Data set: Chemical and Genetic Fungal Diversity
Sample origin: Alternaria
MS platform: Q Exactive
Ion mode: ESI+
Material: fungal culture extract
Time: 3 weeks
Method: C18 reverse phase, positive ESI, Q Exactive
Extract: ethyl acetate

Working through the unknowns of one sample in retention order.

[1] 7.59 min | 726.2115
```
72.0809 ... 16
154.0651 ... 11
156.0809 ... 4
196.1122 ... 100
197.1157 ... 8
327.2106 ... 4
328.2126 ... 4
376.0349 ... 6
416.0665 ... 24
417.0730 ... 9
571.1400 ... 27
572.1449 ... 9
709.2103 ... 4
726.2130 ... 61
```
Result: Low-mass fragments fit 72.0809 C4H10N+. Formula: undetermined. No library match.

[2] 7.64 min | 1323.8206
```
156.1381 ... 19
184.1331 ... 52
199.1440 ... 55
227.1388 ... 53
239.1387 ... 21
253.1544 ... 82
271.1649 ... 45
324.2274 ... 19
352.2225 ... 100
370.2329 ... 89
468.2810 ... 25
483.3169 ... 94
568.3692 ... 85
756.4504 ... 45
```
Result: Low-mass fragments fit 156.1381 C9H18NO+. Formula: undetermined. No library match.

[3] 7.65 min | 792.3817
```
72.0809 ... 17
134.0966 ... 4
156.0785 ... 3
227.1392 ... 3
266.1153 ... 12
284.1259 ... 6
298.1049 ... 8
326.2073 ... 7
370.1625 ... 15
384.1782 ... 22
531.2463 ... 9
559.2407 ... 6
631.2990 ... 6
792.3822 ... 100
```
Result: Low-mass fragments fit 134.0966 C9H12N+, 72.0809 C4H10N+. Formula: undetermined. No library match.

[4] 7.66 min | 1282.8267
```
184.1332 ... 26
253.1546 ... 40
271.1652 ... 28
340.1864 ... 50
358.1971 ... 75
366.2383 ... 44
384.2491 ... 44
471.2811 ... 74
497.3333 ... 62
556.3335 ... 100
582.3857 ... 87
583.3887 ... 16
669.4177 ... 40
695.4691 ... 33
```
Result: Formula: undetermined. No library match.

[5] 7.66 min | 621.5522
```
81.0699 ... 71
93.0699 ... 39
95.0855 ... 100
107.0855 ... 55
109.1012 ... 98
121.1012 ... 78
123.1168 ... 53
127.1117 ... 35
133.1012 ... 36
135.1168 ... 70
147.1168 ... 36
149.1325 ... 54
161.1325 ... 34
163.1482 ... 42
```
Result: Low-mass fragments fit 163.1482 C12H19+, 161.1325 C12H17+, 149.1325 C11H17+, 127.1117 C8H15O+, 109.1012 C8H13+, 107.0855 C8H11+, 95.0855 C7H11+, 93.0699 C7H9+, 81.0699 C6H9+. Formula: undetermined. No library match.

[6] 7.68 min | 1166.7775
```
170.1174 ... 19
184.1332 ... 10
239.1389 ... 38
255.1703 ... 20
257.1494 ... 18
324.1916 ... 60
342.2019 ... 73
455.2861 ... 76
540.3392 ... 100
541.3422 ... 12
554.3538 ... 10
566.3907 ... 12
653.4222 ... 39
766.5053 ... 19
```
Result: Low-mass fragments fit 170.1174 C9H16NO2+. Formula: undetermined. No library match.

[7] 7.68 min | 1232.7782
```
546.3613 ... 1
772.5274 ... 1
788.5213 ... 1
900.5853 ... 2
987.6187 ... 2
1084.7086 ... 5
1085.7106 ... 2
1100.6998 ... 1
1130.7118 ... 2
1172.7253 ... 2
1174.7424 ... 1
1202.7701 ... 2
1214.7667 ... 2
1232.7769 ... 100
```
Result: Neutral losses: H2O to 1214.7667, CH2O to 1202.7701. Formula: undetermined. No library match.

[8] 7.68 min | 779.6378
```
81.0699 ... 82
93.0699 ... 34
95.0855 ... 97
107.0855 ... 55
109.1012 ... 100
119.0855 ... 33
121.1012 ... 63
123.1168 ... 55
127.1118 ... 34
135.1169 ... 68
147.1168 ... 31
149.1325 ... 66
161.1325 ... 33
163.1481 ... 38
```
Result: Low-mass fragments fit 163.1481 C12H19+, 161.1325 C12H17+, 149.1325 C11H17+, 127.1118 C8H15O+, 119.0855 C9H11+, 109.1012 C8H13+, 107.0855 C8H11+, 95.0855 C7H11+, 93.0699 C7H9+, 81.0699 C6H9+. Formula: undetermined. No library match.

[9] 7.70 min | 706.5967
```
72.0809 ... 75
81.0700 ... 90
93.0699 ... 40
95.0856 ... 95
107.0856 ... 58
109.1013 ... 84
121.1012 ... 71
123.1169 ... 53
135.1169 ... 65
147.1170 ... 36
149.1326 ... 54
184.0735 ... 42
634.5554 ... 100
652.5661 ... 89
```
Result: Neutral losses: 3 H2O to 652.5661. Low-mass fragments fit 149.1326 C11H17+, 109.1013 C8H13+, 107.0856 C8H11+, 95.0856 C7H11+, 93.0699 C7H9+, 81.0700 C6H9+, 72.0809 C4H10N+. Ranked ion formulas (unconfirmed): C43H80NO6+, score 0.39. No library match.

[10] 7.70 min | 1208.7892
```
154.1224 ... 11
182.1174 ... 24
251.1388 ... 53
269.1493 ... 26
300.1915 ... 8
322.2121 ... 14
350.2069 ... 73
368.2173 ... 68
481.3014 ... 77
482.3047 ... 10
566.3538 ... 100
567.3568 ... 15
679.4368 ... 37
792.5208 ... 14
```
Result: Low-mass fragments fit 154.1224 C9H16NO+. Formula: undetermined. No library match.

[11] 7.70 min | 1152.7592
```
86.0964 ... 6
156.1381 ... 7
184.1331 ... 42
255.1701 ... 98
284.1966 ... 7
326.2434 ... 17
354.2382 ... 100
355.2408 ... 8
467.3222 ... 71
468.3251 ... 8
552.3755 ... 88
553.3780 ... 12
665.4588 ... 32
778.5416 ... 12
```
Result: Low-mass fragments fit 156.1381 C9H18NO+, 86.0964 C5H12N+. Formula: undetermined. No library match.

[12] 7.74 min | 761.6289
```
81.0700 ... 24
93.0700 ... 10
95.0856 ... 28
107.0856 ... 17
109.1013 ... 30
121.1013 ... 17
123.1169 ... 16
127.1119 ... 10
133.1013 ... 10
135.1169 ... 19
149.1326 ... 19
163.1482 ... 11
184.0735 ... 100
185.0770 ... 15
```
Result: Low-mass fragments fit 163.1482 C12H19+, 149.1326 C11H17+, 127.1119 C8H15O+, 109.1013 C8H13+, 107.0856 C8H11+, 95.0856 C7H11+, 93.0700 C7H9+, 81.0700 C6H9+. Formula: undetermined. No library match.

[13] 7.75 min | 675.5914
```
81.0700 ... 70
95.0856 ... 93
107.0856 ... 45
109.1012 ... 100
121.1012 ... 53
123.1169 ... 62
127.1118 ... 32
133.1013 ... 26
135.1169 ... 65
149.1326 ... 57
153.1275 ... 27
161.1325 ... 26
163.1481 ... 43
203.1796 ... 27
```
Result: Low-mass fragments fit 163.1481 C12H19+, 161.1325 C12H17+, 153.1275 C10H17O+, 149.1326 C11H17+, 127.1118 C8H15O+, 109.1012 C8H13+, 107.0856 C8H11+, 95.0856 C7H11+, 81.0700 C6H9+. Formula: undetermined. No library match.

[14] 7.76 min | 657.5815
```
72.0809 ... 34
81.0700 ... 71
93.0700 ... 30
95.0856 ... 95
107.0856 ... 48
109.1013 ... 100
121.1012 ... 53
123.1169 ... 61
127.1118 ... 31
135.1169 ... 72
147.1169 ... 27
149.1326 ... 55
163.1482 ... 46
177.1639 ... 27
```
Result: Low-mass fragments fit 163.1482 C12H19+, 149.1326 C11H17+, 127.1118 C8H15O+, 109.1013 C8H13+, 107.0856 C8H11+, 95.0856 C7H11+, 93.0700 C7H9+, 81.0700 C6H9+, 72.0809 C4H10N+. Formula: undetermined. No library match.

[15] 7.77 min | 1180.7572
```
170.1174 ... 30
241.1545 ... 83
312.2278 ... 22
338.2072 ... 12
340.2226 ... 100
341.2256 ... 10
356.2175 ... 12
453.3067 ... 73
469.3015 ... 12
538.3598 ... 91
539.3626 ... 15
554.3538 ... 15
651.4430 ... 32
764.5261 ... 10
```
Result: Low-mass fragments fit 170.1174 C9H16NO2+. Formula: undetermined. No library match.

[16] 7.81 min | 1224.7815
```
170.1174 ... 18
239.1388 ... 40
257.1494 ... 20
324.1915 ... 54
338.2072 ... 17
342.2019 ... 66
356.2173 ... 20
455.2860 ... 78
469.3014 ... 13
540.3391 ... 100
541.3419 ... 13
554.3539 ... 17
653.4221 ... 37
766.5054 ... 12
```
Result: Low-mass fragments fit 170.1174 C9H16NO2+. Formula: undetermined. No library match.

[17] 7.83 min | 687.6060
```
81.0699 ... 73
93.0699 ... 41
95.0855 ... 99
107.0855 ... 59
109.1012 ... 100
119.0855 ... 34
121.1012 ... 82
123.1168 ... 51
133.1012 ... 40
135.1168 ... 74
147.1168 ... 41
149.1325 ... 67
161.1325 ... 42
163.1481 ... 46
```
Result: Ranked ion formulas (unconfirmed): C48H79O2+, score 0.83; C43H79N2O4+, score 0.09. The first would be C48H78O2 as [M+H]+. If C48H79O2+: fragment formulas: 163.1481 C12H19+, 161.1325 C12H17+, 149.1325 C11H17+, 119.0855 C9H11+, 109.1012 C8H13+, 107.0855 C8H11+, 95.0855 C7H11+, 93.0699 C7H9+, 81.0699 C6H9+. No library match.

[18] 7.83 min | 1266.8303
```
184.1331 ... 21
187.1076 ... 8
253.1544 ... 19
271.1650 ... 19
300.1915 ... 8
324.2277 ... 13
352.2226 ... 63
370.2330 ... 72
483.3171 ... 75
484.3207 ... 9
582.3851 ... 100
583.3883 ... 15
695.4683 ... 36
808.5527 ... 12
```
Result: Formula: undetermined. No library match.

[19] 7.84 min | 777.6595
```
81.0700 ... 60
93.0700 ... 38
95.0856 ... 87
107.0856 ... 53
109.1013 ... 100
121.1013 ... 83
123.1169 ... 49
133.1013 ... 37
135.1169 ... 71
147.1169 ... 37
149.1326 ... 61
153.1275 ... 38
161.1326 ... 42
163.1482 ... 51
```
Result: Low-mass fragments fit 163.1482 C12H19+, 161.1326 C12H17+, 153.1275 C10H17O+, 149.1326 C11H17+, 109.1013 C8H13+, 107.0856 C8H11+, 95.0856 C7H11+, 93.0700 C7H9+, 81.0700 C6H9+. Formula: undetermined. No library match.

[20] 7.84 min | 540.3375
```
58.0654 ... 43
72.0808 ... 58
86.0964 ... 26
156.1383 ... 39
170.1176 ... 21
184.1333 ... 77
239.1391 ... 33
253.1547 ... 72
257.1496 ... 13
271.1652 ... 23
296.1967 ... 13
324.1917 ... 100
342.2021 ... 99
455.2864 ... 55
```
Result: Low-mass fragments fit 170.1176 C9H16NO2+, 156.1383 C9H18NO+, 86.0964 C5H12N+, 72.0808 C4H10N+, 58.0654 C3H8N+. Formula: undetermined. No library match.

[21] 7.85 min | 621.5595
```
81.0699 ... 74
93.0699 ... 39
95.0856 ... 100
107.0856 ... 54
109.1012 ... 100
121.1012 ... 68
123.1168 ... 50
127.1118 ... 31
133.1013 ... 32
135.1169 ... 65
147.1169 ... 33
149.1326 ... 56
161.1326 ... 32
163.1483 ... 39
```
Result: Low-mass fragments fit 163.1483 C12H19+, 161.1326 C12H17+, 149.1326 C11H17+, 127.1118 C8H15O+, 109.1012 C8H13+, 107.0856 C8H11+, 95.0856 C7H11+, 93.0699 C7H9+, 81.0699 C6H9+. Formula: undetermined. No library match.

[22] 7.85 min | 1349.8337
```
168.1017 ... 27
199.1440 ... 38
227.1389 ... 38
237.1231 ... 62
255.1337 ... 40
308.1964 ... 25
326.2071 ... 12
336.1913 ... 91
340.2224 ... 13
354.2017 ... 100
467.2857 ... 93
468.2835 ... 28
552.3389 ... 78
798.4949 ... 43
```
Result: Formula: undetermined. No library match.

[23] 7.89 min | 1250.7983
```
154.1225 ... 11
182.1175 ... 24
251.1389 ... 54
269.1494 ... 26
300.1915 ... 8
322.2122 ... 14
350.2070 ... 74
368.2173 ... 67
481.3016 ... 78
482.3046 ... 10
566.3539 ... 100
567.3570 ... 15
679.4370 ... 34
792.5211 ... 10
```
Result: Low-mass fragments fit 154.1225 C9H16NO+. Formula: undetermined. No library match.

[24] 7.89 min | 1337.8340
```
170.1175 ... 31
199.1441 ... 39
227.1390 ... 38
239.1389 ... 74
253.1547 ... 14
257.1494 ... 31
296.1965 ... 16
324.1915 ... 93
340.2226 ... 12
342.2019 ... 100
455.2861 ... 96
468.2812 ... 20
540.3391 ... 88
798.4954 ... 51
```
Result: Low-mass fragments fit 170.1175 C9H16NO2+. Formula: undetermined. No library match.

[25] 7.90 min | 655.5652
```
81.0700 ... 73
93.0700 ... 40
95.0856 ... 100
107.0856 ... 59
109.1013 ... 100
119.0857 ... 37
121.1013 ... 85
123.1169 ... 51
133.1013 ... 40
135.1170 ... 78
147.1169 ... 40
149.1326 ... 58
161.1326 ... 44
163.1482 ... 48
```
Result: Low-mass fragments fit 163.1482 C12H19+, 161.1326 C12H17+, 149.1326 C11H17+, 119.0857 C9H11+, 109.1013 C8H13+, 107.0856 C8H11+, 95.0856 C7H11+, 93.0700 C7H9+, 81.0700 C6H9+. Formula: undetermined. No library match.

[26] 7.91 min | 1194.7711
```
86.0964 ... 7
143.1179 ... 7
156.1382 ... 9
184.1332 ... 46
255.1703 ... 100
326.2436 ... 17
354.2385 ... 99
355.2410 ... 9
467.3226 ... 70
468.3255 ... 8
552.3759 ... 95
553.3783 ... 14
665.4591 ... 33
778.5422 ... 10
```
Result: Low-mass fragments fit 156.1382 C9H18NO+, 143.1179 C7H15N2O+, 86.0964 C5H12N+. Formula: undetermined. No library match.

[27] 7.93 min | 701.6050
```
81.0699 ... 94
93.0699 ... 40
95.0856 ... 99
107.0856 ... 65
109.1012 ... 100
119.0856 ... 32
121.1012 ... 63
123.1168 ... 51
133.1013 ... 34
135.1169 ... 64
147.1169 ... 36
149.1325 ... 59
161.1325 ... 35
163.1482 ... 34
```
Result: Low-mass fragments fit 163.1482 C12H19+, 161.1325 C12H17+, 149.1325 C11H17+, 119.0856 C9H11+, 109.1012 C8H13+, 107.0856 C8H11+, 95.0856 C7H11+, 93.0699 C7H9+, 81.0699 C6H9+. Ranked ion formulas (unconfirmed): C40H81N2O7+, score 0.25. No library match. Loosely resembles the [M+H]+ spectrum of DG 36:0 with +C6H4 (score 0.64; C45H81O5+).

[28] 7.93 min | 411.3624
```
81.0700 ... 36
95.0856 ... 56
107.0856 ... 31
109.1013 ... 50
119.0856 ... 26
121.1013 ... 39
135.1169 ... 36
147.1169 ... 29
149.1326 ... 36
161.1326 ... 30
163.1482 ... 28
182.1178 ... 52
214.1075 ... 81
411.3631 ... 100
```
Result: Low-mass fragments fit 163.1482 C12H19+, 161.1326 C12H17+, 149.1326 C11H17+, 119.0856 C9H11+, 109.1013 C8H13+, 107.0856 C8H11+, 95.0856 C7H11+, 81.0700 C6H9+. Formula: undetermined. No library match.

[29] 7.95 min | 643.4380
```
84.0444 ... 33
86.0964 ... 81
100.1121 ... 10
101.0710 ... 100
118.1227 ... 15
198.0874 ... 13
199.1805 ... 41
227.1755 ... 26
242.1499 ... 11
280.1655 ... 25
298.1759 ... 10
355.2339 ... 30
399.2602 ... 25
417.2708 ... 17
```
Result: Best ion formula, uncertain: C31H59N6O8+.
Fragment ions: 84.0444 C4H6NO+; 86.0964 C5H12N+; 100.1121 C6H14N+; 101.0710 C4H9N2O+; 118.1227 C6H16NO+; 198.0874 C8H12N3O3+; 199.1805 C11H23N2O+; 227.1755 C12H23N2O2+; 242.1499 C11H20N3O3+; 280.1655 C14H22N3O3+; 298.1759 C14H24N3O4+; 399.2602 C19H35N4O5+; 417.2708 C19H37N4O6+
